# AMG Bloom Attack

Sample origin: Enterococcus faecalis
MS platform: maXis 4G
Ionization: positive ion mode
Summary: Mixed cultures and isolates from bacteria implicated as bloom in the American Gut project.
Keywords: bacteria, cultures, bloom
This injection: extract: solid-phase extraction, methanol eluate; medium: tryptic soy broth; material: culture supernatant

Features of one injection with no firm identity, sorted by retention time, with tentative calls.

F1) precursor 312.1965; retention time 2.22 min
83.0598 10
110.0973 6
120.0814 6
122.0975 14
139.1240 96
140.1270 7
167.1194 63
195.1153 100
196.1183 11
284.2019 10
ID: Precursor loses CO to 284.2019. Small ions: 139.1240 C8H15N2+, 122.0975 C8H12N+, 110.0973 C7H12N+. No formula scored well. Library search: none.

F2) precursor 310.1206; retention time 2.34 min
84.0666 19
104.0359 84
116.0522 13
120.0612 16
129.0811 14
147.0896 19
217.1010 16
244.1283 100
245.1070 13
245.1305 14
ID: No formula scored well. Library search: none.

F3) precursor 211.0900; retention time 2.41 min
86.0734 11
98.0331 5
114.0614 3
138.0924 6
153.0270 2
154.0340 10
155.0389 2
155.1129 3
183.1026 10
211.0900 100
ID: Tentative composition C10H15N2OS+. This ion alone may not settle the call.

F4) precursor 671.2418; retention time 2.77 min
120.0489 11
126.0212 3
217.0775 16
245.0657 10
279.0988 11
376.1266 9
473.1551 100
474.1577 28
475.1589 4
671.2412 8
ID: No formula scored well. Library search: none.

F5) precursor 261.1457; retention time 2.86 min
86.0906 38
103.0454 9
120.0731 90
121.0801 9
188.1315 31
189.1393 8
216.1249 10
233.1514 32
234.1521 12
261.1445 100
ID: Precursor loses CO to 233.1514, CH3NO to 216.1249. No formula scored well. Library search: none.

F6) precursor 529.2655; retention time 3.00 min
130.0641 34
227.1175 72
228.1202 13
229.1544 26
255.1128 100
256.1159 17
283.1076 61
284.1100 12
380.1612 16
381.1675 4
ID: Tentative composition C27H37N4O7+. This ion alone may not settle the call. (p = 0.79).
Peak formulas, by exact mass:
  283.1076 = C16H15N2O3+
  255.1128 = C15H15N2O2+
  229.1544 = C11H21N2O3+
  227.1175 = C14H15N2O+
  130.0641 = C9H8N+

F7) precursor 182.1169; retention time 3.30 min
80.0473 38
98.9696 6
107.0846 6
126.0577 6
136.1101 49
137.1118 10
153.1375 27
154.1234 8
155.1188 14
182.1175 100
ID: C10H16NO2+; most likely C10H15NO2 as [M+H]+. No structure assigned.

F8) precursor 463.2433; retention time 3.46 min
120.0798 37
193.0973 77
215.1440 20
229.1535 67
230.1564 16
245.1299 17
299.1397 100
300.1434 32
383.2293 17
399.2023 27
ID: No formula scored well. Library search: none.

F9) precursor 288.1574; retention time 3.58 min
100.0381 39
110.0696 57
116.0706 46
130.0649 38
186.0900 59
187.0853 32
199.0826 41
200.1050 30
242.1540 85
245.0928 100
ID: Composition C17H22NO3+; not identified further. This scan alone may not settle the call.

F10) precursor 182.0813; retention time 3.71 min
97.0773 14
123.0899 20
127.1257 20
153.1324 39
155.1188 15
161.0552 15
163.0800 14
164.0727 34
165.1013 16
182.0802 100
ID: Tentative composition C9H12NO3+.

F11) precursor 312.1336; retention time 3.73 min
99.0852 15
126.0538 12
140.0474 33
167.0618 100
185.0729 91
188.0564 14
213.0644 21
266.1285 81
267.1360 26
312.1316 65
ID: C17H18N3O3+; most likely C17H17N3O3 as [M+H]+. No structure assigned.

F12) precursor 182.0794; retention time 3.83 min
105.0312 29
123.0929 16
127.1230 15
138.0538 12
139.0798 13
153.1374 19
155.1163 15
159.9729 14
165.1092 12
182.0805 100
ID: Tentative composition C9H12NO3+. This scan alone may not settle the call.

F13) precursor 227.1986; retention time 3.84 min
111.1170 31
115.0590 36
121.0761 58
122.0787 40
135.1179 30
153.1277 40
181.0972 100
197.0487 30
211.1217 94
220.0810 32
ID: Small ions: 111.1170 C8H15+. No formula scored well. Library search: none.

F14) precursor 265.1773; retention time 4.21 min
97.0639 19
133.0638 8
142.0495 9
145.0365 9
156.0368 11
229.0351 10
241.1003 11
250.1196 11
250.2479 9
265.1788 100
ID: Tentative composition C14H26NaO3+. This ion alone may not settle the call.

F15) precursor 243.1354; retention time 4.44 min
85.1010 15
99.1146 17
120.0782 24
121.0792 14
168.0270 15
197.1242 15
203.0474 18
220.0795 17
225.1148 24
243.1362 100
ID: Small ions: 85.1010 C6H13+. No formula scored well. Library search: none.

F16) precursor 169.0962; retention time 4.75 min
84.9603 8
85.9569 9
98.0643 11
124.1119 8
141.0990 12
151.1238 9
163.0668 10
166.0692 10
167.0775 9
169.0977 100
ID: Tentative composition C8H13N2O2+. This scan alone may not settle the call.

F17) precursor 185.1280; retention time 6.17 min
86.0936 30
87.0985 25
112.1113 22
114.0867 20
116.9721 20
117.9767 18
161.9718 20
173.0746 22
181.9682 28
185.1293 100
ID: Tentative composition C9H17N2O2+. This scan alone may not settle the call. Some main peaks are unassigned, so the spectrum may be mixed.

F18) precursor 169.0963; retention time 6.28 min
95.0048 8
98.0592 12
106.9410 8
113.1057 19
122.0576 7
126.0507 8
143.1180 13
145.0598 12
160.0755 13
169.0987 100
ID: Small ions: 113.1057 C6H13N2+. No formula scored well. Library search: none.

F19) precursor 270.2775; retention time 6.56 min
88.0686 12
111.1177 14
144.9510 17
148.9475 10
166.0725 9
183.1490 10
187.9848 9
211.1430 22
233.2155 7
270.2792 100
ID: Tentative composition C17H36NO+. This scan alone may not settle the call.

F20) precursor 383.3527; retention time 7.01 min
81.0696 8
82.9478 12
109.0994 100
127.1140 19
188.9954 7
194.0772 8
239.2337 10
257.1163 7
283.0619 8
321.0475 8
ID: Tentative composition C24H47O3+. (p = 0.58).
Peak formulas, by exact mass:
  109.0994 = C8H13+
  81.0696 = C6H9+
Ranked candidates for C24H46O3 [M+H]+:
  4-(oxolan-2-yl)butan-2-yl hexadecanoate, CCCCCCCCCCCCCCCC(=O)OC(C)CCC1CCCO1: 0.10
  not listed: 0.90

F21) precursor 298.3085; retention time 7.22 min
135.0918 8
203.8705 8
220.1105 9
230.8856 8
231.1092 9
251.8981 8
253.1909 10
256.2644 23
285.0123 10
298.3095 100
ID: Tentative composition C19H40NO+. This scan alone may not settle the call.

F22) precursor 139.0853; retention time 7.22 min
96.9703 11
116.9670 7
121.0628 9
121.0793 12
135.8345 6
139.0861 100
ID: Tentative composition C7H11N2O+. This scan alone may not settle the call.

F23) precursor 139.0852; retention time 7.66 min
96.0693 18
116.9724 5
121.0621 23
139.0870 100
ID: Tentative composition C7H11N2O+. This scan alone may not settle the call.

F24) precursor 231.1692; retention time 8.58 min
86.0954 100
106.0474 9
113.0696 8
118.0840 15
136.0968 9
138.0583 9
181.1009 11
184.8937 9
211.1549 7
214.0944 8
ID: Tentatively H-Ile-Val-OH, CCC(C)C(N)C(=O)NC(C(=O)O)C(C)C or a related isomer (C11H22N2O3, [M+H]+). This scan alone may not settle the call. (p = 0.53).
Peak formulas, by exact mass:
  136.0968 = C5H14NO3+
  113.0696 = C5H9N2O+
  86.0954 = C5H12N+
Ranked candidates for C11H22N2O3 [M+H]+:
  H-Ile-Val-OH, CCC(C)C(N)C(=O)NC(C(=O)O)C(C)C: 0.47
  Leucylvaline, CC(C)CC(N)C(=O)NC(C(=O)O)C(C)C: 0.06
  not listed: 0.47

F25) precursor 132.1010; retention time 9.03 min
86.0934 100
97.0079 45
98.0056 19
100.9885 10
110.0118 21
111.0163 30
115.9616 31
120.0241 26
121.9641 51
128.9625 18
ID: Composition C6H14NO2+; not identified further. This scan alone may not settle the call. Some main peaks are unassigned, so the spectrum may be mixed.

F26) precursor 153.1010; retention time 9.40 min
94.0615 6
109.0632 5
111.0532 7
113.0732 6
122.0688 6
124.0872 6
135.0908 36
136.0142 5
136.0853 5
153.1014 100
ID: C8H13N2O+; most likely C8H12N2O as [M+H]+. No structure assigned. This scan alone may not settle the call. (p = 0.84).
Peak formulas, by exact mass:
  153.1014 = precursor
  135.0908 = C8H11N2+
  109.0632 = C7H9O+
Ranked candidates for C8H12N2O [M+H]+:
  CCc1cnc(CCO)cn1 (in silico): 0.13
  Cc1cnc(CCO)c(C)n1 (in silico): 0.03
  2-(3,6-dimethylpyrazin-2-yl)ethanol, Cc1cnc(C)c(CCO)n1: 0.03
  not listed: 0.81

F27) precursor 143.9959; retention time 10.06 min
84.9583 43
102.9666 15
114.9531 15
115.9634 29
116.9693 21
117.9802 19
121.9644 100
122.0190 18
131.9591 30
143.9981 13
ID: Reads as inorganic or metal-containing ion. (p = 0.80)

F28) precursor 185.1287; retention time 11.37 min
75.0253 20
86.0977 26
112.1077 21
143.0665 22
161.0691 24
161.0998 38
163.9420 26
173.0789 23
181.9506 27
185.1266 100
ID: Tentative composition C9H17N2O2+. This scan alone may not settle the call. Some main peaks are unassigned, so the spectrum may be mixed.

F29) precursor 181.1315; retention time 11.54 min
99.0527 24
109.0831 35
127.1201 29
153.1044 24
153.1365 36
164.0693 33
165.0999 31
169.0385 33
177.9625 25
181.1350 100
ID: Tentative composition C10H17N2O+. This scan alone may not settle the call. Some main peaks are unassigned, so the spectrum may be mixed.
